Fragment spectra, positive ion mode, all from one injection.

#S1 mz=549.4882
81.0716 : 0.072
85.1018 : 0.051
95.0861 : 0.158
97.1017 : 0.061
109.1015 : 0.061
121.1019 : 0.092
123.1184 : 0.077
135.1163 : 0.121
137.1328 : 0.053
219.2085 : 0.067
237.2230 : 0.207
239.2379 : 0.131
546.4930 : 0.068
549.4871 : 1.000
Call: The ion is C35H65O4+. Eluted at 563 s.
Peaks: 85.1018 C6H13+; 95.0861 C7H11+; 97.1017 C7H13+; 109.1015 C8H13+; 121.1019 C9H13+; 135.1163 C10H15+; 137.1328 C10H17+; 239.2379 C16H31O+; 549.4871 C35H65O4+ (precursor)

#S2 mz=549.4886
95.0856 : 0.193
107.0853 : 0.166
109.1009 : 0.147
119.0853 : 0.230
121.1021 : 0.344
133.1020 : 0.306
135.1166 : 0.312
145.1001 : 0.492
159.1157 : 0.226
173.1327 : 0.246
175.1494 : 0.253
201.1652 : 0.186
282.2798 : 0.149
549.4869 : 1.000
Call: Fragments with one fitting formula: 173.1327 C13H17+, 135.1166 C10H15+, 119.0853 C9H11+, 109.1009 C8H13+, 107.0853 C8H11+, 95.0856 C7H11+. No formula scored well. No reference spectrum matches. Eluted at 597 s.

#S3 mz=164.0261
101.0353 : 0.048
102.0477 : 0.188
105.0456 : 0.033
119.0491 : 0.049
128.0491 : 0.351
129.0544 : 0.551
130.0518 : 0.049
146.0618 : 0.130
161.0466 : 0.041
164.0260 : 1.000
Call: Ion formula probably C9H7ClN+. Eluted at 329 s.

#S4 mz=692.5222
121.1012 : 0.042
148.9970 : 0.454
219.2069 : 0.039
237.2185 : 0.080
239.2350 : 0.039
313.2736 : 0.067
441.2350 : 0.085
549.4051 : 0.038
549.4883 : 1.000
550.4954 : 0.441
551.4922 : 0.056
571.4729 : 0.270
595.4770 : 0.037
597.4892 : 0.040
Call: Ion formula probably C37H75NO8P+. Likely class: Glycerophospholipids. Eluted at 542 s.
Peaks: 121.1012 C9H13+; 313.2736 C19H37O3+; 549.4883 C35H65O4+; 550.4954 C31H69NO4P+

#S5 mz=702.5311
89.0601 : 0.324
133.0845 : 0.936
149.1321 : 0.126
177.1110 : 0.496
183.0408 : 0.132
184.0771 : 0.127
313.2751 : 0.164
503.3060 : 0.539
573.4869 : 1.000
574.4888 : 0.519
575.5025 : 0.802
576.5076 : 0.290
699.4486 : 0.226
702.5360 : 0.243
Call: Precursor loses C5H7NO3 to 573.4869. Fragments with one fitting formula: 149.1321 C11H17+, 89.0601 C4H9O2+. Often a marker: 89.0601 (polyethylene glycol unit); isomers are possible. No formula scored well. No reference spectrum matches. Eluted at 485 s.

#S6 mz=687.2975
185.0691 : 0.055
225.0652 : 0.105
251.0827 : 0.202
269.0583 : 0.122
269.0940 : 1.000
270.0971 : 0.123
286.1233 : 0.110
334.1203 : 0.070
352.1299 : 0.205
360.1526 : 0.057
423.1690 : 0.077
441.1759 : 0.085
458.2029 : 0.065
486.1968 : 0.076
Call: Candidate ion formulas, none certain: C40H45N2NaO5P+ 0.14. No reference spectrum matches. Eluted at 285 s.

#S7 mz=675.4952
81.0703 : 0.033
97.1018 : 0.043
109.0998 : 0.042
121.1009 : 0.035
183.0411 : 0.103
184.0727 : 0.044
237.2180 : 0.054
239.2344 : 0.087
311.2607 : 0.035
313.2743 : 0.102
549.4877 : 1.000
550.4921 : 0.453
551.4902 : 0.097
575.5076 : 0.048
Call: Likely formula C37H71O8P ([M+H]+, ion C37H72O8P+). This scan alone may not settle the call. Eluted at 505 s.
Peaks: 97.1018 C7H13+; 183.0411 C5H12O5P+; 313.2743 C19H37O3+; 549.4877 C35H65O4+

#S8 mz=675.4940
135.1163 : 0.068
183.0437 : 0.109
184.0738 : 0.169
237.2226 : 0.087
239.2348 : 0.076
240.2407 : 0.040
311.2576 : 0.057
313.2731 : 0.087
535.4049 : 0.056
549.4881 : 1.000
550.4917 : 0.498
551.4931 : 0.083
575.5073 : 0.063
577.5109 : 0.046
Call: [M+H]+ of C37H71O8P; a weak lead is CCCCCCCCCC=CCCCCCCCC(=O)OC(COC(=O)CCCCCCCCCCCC)COP(=O)(O)OCC or something close to it. Eluted at 471 s.
Peaks: 135.1163 C10H15+; 183.0437 C12H7O2+; 184.0738 C9H12O4+•; 311.2576 C19H35O3+; 313.2731 C19H37O3+; 549.4881 C35H65O4+
Candidates for C37H71O8P [M+H]+, with the chance of each: CCCCCCC=CCCCCCCCC(=O)OC(COC(=O)CCCCCCCCCCCCCCC)COP(=O)(O)OCC: 0.30; CCCCCCCCCC=CCCCCCCCC(=O)OC(COC(=O)CCCCCCCCCCCC)COP(=O)(O)OCC: 0.05; other: 0.65

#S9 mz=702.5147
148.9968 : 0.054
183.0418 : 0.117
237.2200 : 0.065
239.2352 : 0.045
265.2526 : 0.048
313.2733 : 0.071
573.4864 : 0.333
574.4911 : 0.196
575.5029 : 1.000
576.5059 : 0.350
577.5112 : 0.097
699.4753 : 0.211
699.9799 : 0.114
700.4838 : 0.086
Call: [M+H]+ of C39H73O8P; a weak lead is 1-palmitoyl-2-linoleoyl-glycero-3-phosphoethanol, CCCCCC=CCC=CCCCCCCCC(=O)OC(COC(=O)CCCCCCCCCCCCCCC)COP(=O)(O)OCC or something close to it. Likely class: Glycerophospholipids. What was isolated is the M+1 isotope of that ion. Eluted at 572 s.

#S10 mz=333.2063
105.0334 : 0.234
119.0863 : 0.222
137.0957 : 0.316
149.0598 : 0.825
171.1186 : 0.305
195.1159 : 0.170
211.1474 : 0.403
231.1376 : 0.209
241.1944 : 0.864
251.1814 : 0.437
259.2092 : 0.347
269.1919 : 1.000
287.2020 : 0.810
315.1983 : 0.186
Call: The ion is C20H29O4+. Eluted at 242 s.

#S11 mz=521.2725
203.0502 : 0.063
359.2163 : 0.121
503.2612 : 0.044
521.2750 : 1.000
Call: Ion formula probably C26H42NaO9+. Eluted at 320 s.

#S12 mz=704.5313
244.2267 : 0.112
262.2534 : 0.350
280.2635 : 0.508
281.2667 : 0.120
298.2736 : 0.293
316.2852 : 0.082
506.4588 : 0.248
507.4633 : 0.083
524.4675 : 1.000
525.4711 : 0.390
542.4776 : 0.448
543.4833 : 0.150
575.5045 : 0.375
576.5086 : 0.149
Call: A weak lead: HexCer 32:1;O4, C38H73NO10, [M+H]+. Eluted at 548 s.
Peaks: 244.2267 C14H30NO2+; 262.2534 C18H32N+; 280.2635 C18H34NO+; 298.2736 C18H36NO2+; 316.2852 C18H38NO3+; 506.4588 C32H60NO3+; 524.4675 C32H62NO4+; 542.4776 C32H64NO5+; 575.5045 C37H67O4+

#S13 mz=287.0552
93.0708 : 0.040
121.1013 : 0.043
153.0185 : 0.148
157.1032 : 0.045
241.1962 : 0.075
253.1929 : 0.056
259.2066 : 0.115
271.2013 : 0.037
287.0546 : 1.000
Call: The ion is C15H11O6+. Eluted at 280 s.

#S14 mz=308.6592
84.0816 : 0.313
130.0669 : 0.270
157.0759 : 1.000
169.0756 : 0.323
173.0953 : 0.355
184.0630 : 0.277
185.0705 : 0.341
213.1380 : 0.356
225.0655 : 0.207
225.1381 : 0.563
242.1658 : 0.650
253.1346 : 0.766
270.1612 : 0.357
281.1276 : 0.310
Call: No formula scored well. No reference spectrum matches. Eluted at 218 s.

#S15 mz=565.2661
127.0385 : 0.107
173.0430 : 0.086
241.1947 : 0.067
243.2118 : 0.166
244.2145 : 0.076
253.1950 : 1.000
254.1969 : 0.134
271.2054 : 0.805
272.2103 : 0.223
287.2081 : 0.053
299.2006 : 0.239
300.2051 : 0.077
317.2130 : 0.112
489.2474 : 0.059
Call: Ion formula probably C29H41O11+. Eluted at 326 s.
Peaks: 127.0385 C6H7O3+; 241.1947 C18H25+; 243.2118 C18H27+; 253.1950 C19H25+; 271.2054 C19H27O+; 299.2006 C20H27O2+; 489.2474 C27H37O8+ loss of C2H4O3

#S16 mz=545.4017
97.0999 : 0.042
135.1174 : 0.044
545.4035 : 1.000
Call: Likely formula C28H58O8 ([M+Na]+, ion C28H58NaO8+). This ion alone may not settle the call. Eluted at 513 s.
Peaks: 135.1174 C10H15+; 545.4035 C28H58NaO8+ (precursor)

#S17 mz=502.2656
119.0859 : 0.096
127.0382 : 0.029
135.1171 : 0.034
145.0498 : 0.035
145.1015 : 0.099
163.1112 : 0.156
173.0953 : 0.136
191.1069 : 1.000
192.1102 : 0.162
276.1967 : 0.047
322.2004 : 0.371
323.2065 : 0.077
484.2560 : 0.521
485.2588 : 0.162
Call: Ion formula probably C24H40NO10+. Eluted at 245 s.
Peaks: 119.0859 C9H11+; 145.1015 C11H13+; 163.1112 C11H15O+; 173.0953 C12H13O+; 191.1069 C12H15O2+; 276.1967 C17H26NO2+; 322.2004 C18H28NO4+; 484.2560 C24H38NO9+ loss of H2O

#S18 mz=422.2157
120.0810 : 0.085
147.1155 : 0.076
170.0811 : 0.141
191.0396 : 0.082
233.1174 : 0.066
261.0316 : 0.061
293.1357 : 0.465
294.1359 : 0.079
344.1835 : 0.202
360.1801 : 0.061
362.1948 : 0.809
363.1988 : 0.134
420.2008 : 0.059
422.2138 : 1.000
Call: Likely formula C20H33NO7 ([M+Na]+, ion C20H33NNaO7+). Eluted at 228 s.
Peaks: 120.0810 C8H10N+; 170.0811 C8H12NO3+; 233.1174 C14H17O3+; 293.1357 C14H22NaO5+; 344.1835 C18H27NNaO4+ loss of C2H6O3; 362.1948 C18H29NNaO5+ loss of C2H4O2; 422.2138 C20H33NNaO7+ (precursor)

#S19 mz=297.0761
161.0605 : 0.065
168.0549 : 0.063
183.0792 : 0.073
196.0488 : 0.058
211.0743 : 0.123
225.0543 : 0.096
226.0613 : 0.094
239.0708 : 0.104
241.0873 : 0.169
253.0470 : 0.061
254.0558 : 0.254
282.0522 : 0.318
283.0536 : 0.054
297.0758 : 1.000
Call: Ion formula probably C17H13O5+. This ion alone may not settle the call. Eluted at 327 s.

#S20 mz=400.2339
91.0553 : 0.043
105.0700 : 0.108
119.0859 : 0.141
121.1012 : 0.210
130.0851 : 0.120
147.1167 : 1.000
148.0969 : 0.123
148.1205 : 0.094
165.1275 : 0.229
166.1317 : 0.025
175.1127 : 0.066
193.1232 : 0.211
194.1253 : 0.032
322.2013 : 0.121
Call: Likely formula C20H33NO7 ([M+H]+, ion C20H34NO7+). Eluted at 227 s.
Peaks: 91.0553 C7H7+; 105.0700 C8H9+; 119.0859 C9H11+; 121.1012 C9H13+; 147.1167 C11H15+; 148.0969 C6H14NO3+; 165.1275 C11H17O+; 175.1127 C12H15O+; 193.1232 C12H17O2+; 322.2013 C18H28NO4+ loss of C2H6O3

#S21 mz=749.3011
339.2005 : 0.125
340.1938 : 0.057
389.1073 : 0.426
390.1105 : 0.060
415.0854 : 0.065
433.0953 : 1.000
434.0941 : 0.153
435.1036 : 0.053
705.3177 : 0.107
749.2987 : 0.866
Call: Likely formula C35H50O16 ([M+Na]+, ion C35H50NaO16+). Eluted at 326 s.
Peaks: 339.2005 C15H31O8+; 389.1073 C16H21O11+; 415.0854 C15H20NaO12+; 433.0953 C15H22NaO13+; 749.2987 C35H50NaO16+ (precursor)

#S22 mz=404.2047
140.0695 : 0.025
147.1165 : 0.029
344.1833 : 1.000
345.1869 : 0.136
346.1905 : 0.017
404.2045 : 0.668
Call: Ion formula probably C20H31NNaO6+. Eluted at 267 s.
Peaks: 344.1833 C18H27NNaO4+ loss of C2H4O2; 404.2045 C20H31NNaO6+ (precursor)

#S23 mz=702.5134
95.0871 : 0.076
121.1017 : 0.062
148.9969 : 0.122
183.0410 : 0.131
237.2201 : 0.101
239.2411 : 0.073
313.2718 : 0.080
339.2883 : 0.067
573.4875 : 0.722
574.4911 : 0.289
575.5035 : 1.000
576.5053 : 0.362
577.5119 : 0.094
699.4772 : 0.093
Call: Fragments with one fitting formula: 121.1017 C9H13+. No formula scored well. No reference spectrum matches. Eluted at 536 s.

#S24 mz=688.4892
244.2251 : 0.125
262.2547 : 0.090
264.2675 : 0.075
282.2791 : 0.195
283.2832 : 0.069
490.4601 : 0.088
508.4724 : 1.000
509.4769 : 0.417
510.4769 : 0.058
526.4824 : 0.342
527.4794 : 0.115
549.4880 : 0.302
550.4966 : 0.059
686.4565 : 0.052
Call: Ion formula probably C37H71NO8P+. Eluted at 573 s.
Peaks: 282.2791 C18H36NO+; 508.4724 C32H62NO3+; 526.4824 C32H64NO4+; 549.4880 C35H65O4+

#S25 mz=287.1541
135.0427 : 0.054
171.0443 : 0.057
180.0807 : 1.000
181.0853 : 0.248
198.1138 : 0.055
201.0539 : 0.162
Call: Candidate ion formulas, none certain: C20H19N2+ 0.16. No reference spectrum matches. Eluted at 456 s.

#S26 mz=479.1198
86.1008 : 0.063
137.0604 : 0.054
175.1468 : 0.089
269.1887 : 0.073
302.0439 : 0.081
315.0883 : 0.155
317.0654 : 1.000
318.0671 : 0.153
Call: The ion is C22H23O12+. This scan alone may not settle the call. Eluted at 254 s.
Peaks: 137.0604 C8H9O2+; 317.0654 C16H13O7+

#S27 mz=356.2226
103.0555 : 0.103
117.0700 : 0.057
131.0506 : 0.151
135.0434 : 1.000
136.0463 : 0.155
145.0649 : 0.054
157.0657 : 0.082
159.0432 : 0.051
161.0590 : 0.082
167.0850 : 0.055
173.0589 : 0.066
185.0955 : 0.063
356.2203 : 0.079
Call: The ion is C22H30NO3+. This scan alone may not settle the call. Eluted at 448 s.
Peaks: 117.0700 C9H9+; 135.0434 C8H7O2+; 145.0649 C10H9O+; 157.0657 C11H9O+; 159.0432 C10H7O2+; 161.0590 C10H9O2+; 167.0850 C13H11+; 173.0589 C11H9O2+; 185.0955 C13H13O+; 356.2203 C22H30NO3+ (precursor)

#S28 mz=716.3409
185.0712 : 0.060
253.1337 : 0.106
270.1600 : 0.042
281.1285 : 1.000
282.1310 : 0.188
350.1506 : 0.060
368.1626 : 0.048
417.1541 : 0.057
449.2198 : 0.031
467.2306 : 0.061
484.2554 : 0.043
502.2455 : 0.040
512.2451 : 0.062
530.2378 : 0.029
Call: Ion formula probably C37H46N7O8+. This ion alone may not settle the call. Eluted at 329 s.
Peaks: 185.0712 C11H9N2O+; 253.1337 C16H17N2O+; 270.1600 C16H20N3O+; 281.1285 C17H17N2O2+; 350.1506 C20H20N3O3+; 368.1626 C21H18N7+; 417.1541 C22H25O8+; 484.2554 C25H34N5O5+

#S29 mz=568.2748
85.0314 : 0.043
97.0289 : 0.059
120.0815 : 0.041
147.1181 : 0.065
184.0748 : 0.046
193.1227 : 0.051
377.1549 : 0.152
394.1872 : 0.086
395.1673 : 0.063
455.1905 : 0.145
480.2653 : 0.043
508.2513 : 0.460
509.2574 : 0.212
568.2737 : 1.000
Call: Ion formula probably C26H43NNaO11+. Eluted at 258 s.
Peaks: 97.0289 C5H5O2+; 120.0815 C8H10N+; 184.0748 C12H10NO+; 193.1227 C12H17O2+; 394.1872 C20H28NO7+; 395.1673 C18H28NaO8+; 508.2513 C24H39NNaO9+ loss of C2H4O2; 568.2737 C26H43NNaO11+ (precursor)
Candidates for C26H43NO11 [M+Na]+, with the chance of each: [2,3,4,5-tetraacetyloxy-6-(decylamino)-6-oxohexyl] acetate, CCCCCCCCCCNC(=O)C(OC(C)=O)C(OC(C)=O)C(OC(C)=O)C(COC(C)=O)OC(C)=O: 0.05; CC(=O)NC1C(OCCCCCCCCCCCC(=O)O)OC(COC(C)=O)C(OC(C)=O)C1OC(C)=O: 0.05; other: 0.90

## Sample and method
Source given for the study: food metagenome
Mass spectrometer: maXis
Preparation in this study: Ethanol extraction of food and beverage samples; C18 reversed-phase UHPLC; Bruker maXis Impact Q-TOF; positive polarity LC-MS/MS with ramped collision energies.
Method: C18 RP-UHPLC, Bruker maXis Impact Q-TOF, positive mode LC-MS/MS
Material: food and beverage
Extract: ethanol
Data set: Global Foodomics dataset 3500
Tags: food
